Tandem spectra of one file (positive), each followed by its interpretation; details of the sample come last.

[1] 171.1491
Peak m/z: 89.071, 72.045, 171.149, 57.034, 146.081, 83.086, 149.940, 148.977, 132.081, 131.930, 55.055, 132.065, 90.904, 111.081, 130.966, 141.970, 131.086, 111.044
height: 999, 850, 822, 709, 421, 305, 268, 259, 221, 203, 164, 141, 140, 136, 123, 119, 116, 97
assignment: C3H9N2O+ loss of C6H10, C3H6NO+ loss of C6H13N, C9H19N2O+ precursor, C3H5O+, -, C6H11+ loss of C3H8N2O, -, -, -, -, C4H7+, -, -, C7H11O+ loss of C2H8N2, -, -, -, -
Assignment: Likely formula C9H18N2O ([M+H]+, ion C9H19N2O+). (p = 0.80). Retention 1.7 min.

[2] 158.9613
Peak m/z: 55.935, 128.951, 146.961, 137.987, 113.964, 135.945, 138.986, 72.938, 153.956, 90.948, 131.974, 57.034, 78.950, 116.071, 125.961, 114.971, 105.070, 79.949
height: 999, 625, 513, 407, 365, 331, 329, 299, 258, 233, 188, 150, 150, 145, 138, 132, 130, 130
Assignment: Reads as inorganic or metal-containing ion. (p = 0.80). Retention 1.7 min.

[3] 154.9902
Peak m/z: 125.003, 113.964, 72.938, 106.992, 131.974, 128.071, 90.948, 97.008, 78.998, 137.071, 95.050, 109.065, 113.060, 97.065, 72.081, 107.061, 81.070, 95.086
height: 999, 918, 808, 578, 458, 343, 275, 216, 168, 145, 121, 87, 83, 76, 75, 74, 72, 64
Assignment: Likely iron adduct ion: FeC4H7N2O+. (p = 0.90). Retention 1.7 min.

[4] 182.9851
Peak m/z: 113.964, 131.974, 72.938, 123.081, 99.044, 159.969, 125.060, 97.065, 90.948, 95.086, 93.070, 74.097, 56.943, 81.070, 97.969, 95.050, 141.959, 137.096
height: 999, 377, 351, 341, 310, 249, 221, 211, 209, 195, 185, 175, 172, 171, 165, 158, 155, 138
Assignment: Likely iron adduct ion: FeC5H7N2O2+. A better scan would help confirm this. (p = 0.92). Retention 1.8 min.

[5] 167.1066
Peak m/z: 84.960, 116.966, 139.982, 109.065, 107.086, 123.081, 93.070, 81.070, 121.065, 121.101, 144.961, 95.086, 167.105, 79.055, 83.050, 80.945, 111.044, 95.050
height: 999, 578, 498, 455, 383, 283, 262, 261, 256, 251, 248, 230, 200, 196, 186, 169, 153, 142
assignment: -, -, -, C7H9O+ loss of C3H6O, C8H11+ loss of C2H4O2, C8H11O+ loss of C2H4O, C7H9+ loss of C3H6O2, C6H9+ loss of C4H6O2, C8H9O+ loss of C2H6O, -, -, C7H11+ loss of C3H4O2, C10H15O2+ precursor, C6H7+ loss of C4H8O2, C5H7O+ loss of C5H8O, -, C6H7O2+ loss of C4H8, C6H7O+ loss of C4H8O
Assignment: Likely formula C10H14O2 ([M+H]+, ion C10H15O2+). (p = 0.95). Retention 1.8 min.

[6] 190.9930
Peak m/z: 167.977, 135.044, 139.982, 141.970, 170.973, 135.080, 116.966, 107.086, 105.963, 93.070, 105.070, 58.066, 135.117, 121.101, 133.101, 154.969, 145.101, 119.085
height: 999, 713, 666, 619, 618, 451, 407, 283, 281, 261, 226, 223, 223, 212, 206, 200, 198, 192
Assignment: Reads as inorganic or metal-containing ion. (p = 0.80). Retention 1.8 min.

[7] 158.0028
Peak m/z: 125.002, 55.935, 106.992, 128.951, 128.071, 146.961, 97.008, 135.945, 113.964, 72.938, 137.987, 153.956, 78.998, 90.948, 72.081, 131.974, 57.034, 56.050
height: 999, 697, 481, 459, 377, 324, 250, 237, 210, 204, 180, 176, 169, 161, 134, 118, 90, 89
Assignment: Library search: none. No confident formula. Retention 1.8 min.

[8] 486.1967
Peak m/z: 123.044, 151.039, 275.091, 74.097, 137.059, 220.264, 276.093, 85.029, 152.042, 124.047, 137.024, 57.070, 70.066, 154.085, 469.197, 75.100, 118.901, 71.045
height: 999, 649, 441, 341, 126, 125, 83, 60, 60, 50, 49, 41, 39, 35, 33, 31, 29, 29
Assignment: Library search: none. Candidate ion formulas, none certain: C22H32NO11+ 0.66. If C22H32NO11+: fragments: 275.091 C15H15O5+, 151.039 C8H7O3+, 137.059 C8H9O2+, 137.024 C7H5O3+, 123.044 C7H7O2+, 85.029 C4H5O2+, 57.070 C4H9+. Retention 1.8 min.

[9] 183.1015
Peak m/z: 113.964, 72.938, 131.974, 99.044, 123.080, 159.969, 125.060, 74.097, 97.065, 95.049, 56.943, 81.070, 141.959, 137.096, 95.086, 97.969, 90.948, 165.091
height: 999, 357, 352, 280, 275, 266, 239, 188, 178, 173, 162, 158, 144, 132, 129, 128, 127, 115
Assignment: The ion is C10H15O3+. A better scan would help confirm this. Some main peaks are unassigned, so the spectrum may be mixed. Retention 1.8 min.

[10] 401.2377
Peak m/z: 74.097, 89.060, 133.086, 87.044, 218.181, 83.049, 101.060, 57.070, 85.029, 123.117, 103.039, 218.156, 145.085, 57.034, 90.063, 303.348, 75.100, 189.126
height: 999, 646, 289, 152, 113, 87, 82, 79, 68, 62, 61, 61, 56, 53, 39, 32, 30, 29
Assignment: The ion is C17H37O10+. Another ion of the same compound would help confirm this. Some main peaks are unassigned, so the spectrum may be mixed. Retention 1.8 min.

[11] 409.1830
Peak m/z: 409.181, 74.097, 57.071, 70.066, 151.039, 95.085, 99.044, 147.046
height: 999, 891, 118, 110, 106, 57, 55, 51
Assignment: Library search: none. No confident formula. Small ions: 151.039 C8H7O3+, 99.044 C5H7O2+, 95.085 C7H11+, 74.097 C4H12N+. Retention 1.8 min.

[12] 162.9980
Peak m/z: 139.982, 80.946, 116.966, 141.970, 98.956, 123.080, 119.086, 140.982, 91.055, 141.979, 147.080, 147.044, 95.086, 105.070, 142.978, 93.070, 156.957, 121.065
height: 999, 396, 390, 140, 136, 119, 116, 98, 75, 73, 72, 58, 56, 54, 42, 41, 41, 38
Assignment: Reads as inorganic or metal-containing ion. (p = 0.80). Retention 1.8 min.

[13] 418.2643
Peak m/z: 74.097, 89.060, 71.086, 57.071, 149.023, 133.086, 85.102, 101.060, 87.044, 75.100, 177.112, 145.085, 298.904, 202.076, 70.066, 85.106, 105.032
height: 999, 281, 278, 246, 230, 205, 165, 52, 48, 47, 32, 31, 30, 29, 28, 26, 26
assignment: -, C4H9O2+, C5H11+, C4H9+, C8H5O3+, -, C6H13+, C5H9O2+, C4H7O2+, -, -, -, -, -, -, -, -
Assignment: The ion is C17H40NO10+. Likely class: Glycerolipids. A better scan would help confirm this. (p = 0.96). Retention 1.8 min.

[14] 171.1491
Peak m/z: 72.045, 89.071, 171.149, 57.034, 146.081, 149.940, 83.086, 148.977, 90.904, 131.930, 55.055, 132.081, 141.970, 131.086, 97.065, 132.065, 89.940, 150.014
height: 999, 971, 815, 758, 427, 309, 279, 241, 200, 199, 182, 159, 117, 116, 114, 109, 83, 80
assignment: C3H6NO+ loss of C6H13N, C3H9N2O+ loss of C6H10, C9H19N2O+ precursor, C3H5O+, -, -, C6H11+ loss of C3H8N2O, -, -, -, C4H7+, -, -, -, C6H9O+ loss of C3H10N2, -, -, -
Assignment: Likely formula C9H18N2O ([M+H]+, ion C9H19N2O+). (p = 0.80). Retention 1.8 min.

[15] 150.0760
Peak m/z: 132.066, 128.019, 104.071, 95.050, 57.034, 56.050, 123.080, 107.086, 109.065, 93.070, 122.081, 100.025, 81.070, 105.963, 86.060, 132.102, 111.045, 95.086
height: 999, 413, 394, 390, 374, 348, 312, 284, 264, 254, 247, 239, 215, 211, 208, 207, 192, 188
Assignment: Likely formula C5H11NO4 ([M+H]+, ion C5H12NO4+). Some main peaks are unassigned, so the spectrum may be mixed. Retention 1.8 min.

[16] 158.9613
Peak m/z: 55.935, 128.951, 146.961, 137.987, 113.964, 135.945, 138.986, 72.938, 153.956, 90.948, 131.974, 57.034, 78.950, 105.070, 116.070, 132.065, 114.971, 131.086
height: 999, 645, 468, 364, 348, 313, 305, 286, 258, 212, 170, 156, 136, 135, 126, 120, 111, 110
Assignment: Reads as inorganic or metal-containing ion. (p = 0.80). Retention 1.8 min.

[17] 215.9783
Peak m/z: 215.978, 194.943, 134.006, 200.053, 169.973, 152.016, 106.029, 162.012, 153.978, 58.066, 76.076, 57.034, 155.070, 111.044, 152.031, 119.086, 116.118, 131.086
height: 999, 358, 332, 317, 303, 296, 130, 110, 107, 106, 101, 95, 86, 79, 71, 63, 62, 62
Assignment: Ion formula probably C7H6NO3S2+. This spectrum alone may not be enough to confirm it. Retention 1.8 min.

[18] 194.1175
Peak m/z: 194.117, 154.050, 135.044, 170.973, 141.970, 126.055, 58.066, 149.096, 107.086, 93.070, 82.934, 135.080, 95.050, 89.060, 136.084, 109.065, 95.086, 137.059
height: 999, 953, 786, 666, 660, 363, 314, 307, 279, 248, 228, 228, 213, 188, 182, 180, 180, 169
assignment: C11H16NO2+ precursor, -, C8H7O2+ loss of C3H9N, -, -, C6H8NO2+ loss of C5H8, C3H8N+, C10H13O+ loss of CH3NO, C8H11+ loss of C3H5NO2, C7H9+, -, C9H11O+ loss of C2H5NO, C6H7O+ loss of C5H9NO, -, -, C7H9O+ loss of C4H7NO, C7H11+ loss of C4H5NO2, C8H9O2+ loss of C3H7N
Assignment: Ion formula probably C11H16NO2+. (p = 0.70). Retention 1.8 min.

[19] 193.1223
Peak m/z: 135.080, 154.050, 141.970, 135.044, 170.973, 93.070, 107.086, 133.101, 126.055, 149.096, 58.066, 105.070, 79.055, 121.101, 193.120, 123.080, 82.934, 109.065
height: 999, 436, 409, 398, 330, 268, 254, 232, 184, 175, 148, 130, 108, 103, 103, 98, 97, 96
assignment: C9H11O+ loss of C3H6O, -, -, C8H7O2+ loss of C4H10, -, C7H9+, C8H11+ loss of C4H6O2, -, -, C10H13O+ loss of C2H4O, -, C8H9+ loss of C4H8O2, C6H7+, -, C12H17O2+ precursor, C8H11O+ loss of C4H6O, -, C7H9O+ loss of C5H8O
Assignment: Likely formula C12H16O2 ([M+H]+, ion C12H17O2+). (p = 0.81). Retention 1.8 min.

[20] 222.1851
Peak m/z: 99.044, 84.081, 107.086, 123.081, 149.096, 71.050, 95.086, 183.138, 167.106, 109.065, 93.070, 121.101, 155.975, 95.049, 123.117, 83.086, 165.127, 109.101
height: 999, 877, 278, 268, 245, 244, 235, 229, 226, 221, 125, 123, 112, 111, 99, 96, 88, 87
assignment: -, C5H10N+, C8H11+, C8H11O+ loss of C6H13N, C10H13O+ loss of C4H11N, C4H7O+, C7H11+, -, -, C7H9O+, C7H9+, -, -, C6H7O+, -, C6H11+, C11H17O+ loss of C3H7N, C8H13+
Assignment: Ion formula probably C14H24NO+. (p = 0.76). Retention 1.8 min.

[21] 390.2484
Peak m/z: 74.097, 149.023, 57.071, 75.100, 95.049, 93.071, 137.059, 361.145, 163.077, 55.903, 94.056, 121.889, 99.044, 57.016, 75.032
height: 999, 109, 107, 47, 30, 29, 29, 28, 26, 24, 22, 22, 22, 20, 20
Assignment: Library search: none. Candidate ion formulas, none certain: C19H36NO7+ 0.65. If C19H36NO7+: fragment formulas: 149.023 C8H5O3+, 57.071 C4H9+. Retention 1.8 min.

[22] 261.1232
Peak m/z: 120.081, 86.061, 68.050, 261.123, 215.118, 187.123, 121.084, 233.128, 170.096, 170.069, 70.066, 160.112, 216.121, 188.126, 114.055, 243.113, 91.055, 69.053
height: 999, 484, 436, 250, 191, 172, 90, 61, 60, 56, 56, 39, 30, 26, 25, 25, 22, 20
assignment: C8H10N+, C4H8NO+, C4H6N+, C14H17N2O3+ precursor, C13H15N2O+ loss of CH2O2, C12H15N2+ loss of C2H2O3, -, C13H17N2O2+ loss of CO, C12H12N+ loss of C2H5NO3, -, C4H8N+, -, -, -, -, -, -, -
Assignment: Likely cyclo(-L-Phe-D-6-Hyp), O=C1C(Cc2ccccc2)N=C(O)C2(O)CCCN12 or a close isomer (C14H16N2O3, [M+H]+). Likely class: Carboxylic acids and derivatives. (p = 0.72). Retention 1.9 min.
Candidates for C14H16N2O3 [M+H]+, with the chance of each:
  cyclo(Phe-4-Hyp), O=C1C(Cc2ccccc2)N=C(O)C2CC(O)CN12 (30%)
  cyclo(-L-Phe-D-6-Hyp), O=C1C(Cc2ccccc2)N=C(O)C2(O)CCCN12 (22%)
  O=C1NC(Cc2ccccc2)C(=O)N2CCC(O)C12 (8%)
  3S-hydroxylcyclo(S-Pro-S-Phe), O=C1NC(Cc2ccccc2)C(=O)N2C(O)CCC12 (6%)
  not listed (34%)

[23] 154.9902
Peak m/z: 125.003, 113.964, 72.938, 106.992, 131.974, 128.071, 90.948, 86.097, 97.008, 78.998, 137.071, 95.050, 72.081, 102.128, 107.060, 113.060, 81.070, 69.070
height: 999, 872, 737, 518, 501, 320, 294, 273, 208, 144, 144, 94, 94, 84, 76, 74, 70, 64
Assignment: Likely iron adduct ion: FeC4H7N2O+. (p = 0.90). Retention 1.9 min.

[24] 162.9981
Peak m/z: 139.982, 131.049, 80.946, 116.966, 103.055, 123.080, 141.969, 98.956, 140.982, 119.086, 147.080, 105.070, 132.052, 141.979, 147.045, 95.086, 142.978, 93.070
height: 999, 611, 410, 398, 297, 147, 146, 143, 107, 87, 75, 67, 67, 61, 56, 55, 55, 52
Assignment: Reads as inorganic or metal-containing ion. A better scan would help confirm this. (p = 0.78). Retention 1.9 min.

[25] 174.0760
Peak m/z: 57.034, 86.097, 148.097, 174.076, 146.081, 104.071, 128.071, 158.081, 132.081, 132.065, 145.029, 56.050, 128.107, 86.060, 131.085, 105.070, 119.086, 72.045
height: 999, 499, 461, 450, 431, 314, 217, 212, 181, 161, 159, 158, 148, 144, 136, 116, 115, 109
assignment: C3H5O+, C5H12N+ loss of C2O4, -, C7H12NO4+ precursor, C6H12NO3+ loss of CO, C4H10NO2+ loss of C3H2O2, C6H10NO2+ loss of CH2O2, -, -, C5H10NO3+ loss of C2H2O, -, C3H6N+, -, C4H8NO+ loss of C3H4O3, -, -, -, C3H6NO+
Assignment: Ion formula probably C7H12NO4+. (p = 0.79). Retention 1.9 min.

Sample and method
Source given for the study: environmental samples
MS platform: Q Exactive HF
Preparation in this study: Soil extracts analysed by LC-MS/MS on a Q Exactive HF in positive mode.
Sample: material: forest soil; method: positive mode LC-MS/MS, Q Exactive HF; setting: forest
Title: Tuebingen Forest Soil Meta-Metabolome
Keywords: Soil, Meta-Metabolome
Repository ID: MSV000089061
